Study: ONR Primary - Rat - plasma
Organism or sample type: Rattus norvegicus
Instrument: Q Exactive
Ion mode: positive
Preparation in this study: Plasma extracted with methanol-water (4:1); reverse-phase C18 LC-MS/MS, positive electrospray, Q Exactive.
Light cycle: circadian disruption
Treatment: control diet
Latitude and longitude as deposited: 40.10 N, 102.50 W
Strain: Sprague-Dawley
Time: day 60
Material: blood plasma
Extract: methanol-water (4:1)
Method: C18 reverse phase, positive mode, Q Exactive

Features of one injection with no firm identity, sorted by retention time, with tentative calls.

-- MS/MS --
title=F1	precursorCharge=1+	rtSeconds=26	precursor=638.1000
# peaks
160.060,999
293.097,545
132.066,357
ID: No formula scored well. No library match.

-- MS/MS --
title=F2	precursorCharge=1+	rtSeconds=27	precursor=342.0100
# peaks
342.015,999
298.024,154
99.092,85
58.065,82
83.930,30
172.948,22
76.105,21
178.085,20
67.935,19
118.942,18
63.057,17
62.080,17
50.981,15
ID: No formula scored well. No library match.

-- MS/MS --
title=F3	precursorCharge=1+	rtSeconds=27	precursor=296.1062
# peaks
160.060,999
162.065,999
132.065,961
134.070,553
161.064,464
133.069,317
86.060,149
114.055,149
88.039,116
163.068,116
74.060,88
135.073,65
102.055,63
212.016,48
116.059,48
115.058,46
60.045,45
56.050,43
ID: No formula scored well. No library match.
